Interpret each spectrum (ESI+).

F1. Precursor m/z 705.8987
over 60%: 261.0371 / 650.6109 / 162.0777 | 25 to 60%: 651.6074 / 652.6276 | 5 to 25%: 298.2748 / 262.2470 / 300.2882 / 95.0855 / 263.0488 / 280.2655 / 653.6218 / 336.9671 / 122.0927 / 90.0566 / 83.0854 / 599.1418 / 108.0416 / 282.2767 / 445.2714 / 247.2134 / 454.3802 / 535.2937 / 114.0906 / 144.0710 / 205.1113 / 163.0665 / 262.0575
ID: Fragments with one fitting formula: 90.0566 C3H8NO2+, 83.0854 C6H11+. Eluted at 11.4 min.

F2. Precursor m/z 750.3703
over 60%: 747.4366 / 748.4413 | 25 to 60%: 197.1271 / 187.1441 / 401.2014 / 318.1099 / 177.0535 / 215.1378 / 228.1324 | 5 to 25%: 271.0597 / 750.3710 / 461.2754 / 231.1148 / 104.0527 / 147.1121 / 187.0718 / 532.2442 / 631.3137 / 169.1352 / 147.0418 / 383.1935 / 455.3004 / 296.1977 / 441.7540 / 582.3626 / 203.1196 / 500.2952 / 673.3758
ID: Fragments with one fitting formula: 169.1352 C9H17N2O+, 147.1121 C6H15N2O2+. Eluted at 4.8 min.

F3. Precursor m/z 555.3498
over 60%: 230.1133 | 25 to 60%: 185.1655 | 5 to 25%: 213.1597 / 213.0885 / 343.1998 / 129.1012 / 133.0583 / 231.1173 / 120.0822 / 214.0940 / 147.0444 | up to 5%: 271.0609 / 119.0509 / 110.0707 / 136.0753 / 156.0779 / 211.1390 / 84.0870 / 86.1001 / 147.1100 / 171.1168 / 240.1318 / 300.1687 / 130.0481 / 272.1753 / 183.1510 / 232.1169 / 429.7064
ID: Ion C26H47N6O7+, likely [M+H]+ of C26H46N6O7; structure open. Likely class: Polypeptides. Confidence 0.84. Eluted at 4.8 min.
Annotated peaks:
  110.0707: C5H8N3+
  120.0822: C8H10N+
  136.0753: C8H10NO+
  147.0444: C9H7O2+
  156.0779: C6H10N3O2+
  185.1655: C10H21N2O+
  211.1390: C6H19N4O4+
  213.1597: C11H21N2O2+
  230.1133: C9H16N3O4+
  343.1998: C15H27N4O5+

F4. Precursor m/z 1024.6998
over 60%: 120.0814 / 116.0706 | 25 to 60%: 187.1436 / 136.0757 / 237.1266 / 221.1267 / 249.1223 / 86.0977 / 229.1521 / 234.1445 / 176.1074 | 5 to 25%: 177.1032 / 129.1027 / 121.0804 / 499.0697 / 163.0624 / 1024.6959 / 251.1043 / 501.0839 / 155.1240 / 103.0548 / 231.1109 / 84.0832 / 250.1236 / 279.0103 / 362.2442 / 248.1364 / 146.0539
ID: Fragments with one fitting formula: 120.0814 C8H10N+, 116.0706 C5H10NO2+, 103.0548 C8H7+, 86.0977 C5H12N+. Often a marker: 120.0814 (phenylalanine immonium), 86.0977 (leucine or isoleucine immonium); isomers are possible. Eluted at 6.6 min.

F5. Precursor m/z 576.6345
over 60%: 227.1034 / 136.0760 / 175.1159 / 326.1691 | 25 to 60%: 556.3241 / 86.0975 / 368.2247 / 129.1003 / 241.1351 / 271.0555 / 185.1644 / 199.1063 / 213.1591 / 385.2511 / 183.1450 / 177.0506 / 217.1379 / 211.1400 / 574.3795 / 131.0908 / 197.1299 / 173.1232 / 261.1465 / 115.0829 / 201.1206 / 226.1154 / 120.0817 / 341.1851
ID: Fragments with one fitting formula: 120.0817 C8H10N+, 86.0975 C5H12N+. Often a marker: 120.0817 (phenylalanine immonium), 86.0975 (leucine or isoleucine immonium); isomers are possible. Eluted at 5.4 min.

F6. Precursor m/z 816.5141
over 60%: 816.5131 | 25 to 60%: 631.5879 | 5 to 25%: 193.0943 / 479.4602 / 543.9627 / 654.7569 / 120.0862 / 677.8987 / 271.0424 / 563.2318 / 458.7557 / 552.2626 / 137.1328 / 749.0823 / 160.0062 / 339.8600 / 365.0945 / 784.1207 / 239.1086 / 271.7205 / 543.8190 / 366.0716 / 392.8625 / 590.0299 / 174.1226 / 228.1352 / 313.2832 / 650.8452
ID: Fragments with one fitting formula: 174.1226 C7H16N3O2+, 137.1328 C10H17+. Eluted at 9.4 min.

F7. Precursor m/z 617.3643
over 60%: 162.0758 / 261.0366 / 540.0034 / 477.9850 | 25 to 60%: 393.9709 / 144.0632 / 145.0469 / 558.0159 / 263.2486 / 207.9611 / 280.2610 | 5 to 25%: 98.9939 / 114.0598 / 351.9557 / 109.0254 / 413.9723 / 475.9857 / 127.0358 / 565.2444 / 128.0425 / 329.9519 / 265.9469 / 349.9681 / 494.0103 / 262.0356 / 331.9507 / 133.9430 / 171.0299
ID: No confident match or formula. Eluted at 11.1 min.

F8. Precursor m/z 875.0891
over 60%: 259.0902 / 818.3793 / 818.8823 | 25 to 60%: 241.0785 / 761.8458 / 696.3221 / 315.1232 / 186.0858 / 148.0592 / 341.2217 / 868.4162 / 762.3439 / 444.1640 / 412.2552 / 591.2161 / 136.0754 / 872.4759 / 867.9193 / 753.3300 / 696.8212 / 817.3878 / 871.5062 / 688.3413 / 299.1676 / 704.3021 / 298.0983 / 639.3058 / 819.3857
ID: No annotation. Eluted at 6.0 min.

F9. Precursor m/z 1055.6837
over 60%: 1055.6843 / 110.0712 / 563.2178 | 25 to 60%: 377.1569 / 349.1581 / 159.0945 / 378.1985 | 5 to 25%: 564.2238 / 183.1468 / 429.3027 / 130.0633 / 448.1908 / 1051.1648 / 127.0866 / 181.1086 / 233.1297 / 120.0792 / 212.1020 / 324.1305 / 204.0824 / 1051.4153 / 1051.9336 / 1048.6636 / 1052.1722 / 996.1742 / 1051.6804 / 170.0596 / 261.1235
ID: Not annotated. Eluted at 5.6 min.

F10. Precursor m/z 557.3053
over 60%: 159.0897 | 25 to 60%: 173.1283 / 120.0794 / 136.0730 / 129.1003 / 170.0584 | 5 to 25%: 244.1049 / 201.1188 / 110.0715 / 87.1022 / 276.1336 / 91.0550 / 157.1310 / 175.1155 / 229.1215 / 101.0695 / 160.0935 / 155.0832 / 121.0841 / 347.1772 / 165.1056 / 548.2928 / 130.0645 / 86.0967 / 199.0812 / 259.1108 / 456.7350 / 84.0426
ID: Fragments with one fitting formula: 91.0550 C7H7+, 86.0967 C5H12N+. Often a marker: 91.0550 (benzyl or tropylium), 86.0967 (leucine or isoleucine immonium); isomers are possible. Eluted at 5.3 min.

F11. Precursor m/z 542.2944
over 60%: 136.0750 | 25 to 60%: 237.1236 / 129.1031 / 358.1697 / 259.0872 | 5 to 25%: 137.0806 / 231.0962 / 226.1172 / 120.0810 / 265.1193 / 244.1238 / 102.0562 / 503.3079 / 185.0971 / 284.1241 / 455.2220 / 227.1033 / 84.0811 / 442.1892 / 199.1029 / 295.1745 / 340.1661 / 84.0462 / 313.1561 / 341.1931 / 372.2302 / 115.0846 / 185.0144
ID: Fragments with one fitting formula: 120.0810 C8H10N+, 102.0562 C4H8NO2+, 84.0811 C5H10N+. Often a marker: 120.0810 (phenylalanine immonium); isomers are possible. Eluted at 5.9 min.

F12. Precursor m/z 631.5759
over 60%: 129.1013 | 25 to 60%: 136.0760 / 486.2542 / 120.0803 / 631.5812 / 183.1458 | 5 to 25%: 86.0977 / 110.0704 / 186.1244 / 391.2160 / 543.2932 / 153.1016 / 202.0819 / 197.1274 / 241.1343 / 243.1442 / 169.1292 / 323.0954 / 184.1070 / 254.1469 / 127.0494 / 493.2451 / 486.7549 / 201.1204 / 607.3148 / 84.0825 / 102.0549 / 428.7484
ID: Fragments with one fitting formula: 102.0549 C4H8NO2+, 86.0977 C5H12N+. Often a marker: 86.0977 (leucine or isoleucine immonium); isomers are possible. Eluted at 5.4 min.

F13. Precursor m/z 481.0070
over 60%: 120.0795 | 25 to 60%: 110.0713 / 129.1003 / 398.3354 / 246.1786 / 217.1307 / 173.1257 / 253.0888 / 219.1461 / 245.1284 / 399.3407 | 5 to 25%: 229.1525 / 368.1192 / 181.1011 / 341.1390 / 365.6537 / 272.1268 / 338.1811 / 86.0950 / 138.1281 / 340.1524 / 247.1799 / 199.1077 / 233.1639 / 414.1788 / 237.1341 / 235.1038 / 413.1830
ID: Fragments with one fitting formula: 138.1281 C9H16N+. Eluted at 6.0 min.

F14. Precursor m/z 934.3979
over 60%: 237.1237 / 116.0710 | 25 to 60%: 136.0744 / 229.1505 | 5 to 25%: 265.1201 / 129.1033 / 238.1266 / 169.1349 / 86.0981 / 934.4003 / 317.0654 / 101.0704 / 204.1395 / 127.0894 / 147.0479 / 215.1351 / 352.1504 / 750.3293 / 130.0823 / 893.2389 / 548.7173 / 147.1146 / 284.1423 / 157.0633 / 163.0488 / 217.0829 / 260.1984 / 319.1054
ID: Fragments with one fitting formula: 116.0710 C5H10NO2+, 101.0704 C4H9N2O+, 86.0981 C5H12N+. Often a marker: 86.0981 (leucine or isoleucine immonium); isomers are possible. Eluted at 6.8 min.

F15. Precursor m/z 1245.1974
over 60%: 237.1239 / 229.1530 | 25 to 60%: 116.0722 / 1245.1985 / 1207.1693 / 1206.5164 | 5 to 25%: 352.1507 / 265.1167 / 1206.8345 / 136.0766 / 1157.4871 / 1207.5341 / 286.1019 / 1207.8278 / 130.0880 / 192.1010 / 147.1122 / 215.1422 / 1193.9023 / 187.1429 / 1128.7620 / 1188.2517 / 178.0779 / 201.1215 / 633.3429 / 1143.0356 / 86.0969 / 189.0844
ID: Fragments with one fitting formula: 147.1122 C6H15N2O2+, 130.0880 C6H12NO2+, 116.0722 C5H10NO2+, 86.0969 C5H12N+. Eluted at 6.8 min.

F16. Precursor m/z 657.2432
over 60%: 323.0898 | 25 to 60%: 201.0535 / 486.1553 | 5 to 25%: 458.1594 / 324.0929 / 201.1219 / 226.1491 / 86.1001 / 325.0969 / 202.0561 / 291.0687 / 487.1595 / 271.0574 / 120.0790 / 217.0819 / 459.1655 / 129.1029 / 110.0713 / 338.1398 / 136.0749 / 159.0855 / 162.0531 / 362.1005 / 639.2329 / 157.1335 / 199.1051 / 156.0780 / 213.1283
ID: Candidate ion formulas, none certain: C36H37N2O10+ (91% of fragment height). Eluted at 5.2 min.

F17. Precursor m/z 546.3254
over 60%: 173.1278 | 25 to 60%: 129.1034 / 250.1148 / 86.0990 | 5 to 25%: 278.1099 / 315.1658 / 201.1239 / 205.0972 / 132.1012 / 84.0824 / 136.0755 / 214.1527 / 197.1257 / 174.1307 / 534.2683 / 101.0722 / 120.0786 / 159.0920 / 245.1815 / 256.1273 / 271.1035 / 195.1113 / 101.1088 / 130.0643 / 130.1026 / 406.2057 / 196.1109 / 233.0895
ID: Fragments with one fitting formula: 101.1088 C5H13N2+, 101.0722 C4H9N2O+, 84.0824 C5H10N+. Often a marker: 84.0824 (lysine or pipecolate immonium); isomers are possible. Eluted at 5.5 min.

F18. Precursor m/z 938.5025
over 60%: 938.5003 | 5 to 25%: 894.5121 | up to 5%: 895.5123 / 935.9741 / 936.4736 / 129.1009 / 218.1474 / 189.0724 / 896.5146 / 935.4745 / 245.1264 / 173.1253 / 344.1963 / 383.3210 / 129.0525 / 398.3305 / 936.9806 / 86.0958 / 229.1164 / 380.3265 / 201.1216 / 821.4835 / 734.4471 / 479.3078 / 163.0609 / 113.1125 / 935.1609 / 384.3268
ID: Mass differences fit CO2 to 894.5121. Fragments with one fitting formula: 86.0958 C5H12N+. Eluted at 6.0 min.

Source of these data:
Source: Solanum tuberosum
Mass spectrometer: maXis Impact
Treatment: Microwaved
Method: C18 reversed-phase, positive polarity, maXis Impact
Material: potato tuber
Flesh color: Red
Strain: Mountain Rose
Data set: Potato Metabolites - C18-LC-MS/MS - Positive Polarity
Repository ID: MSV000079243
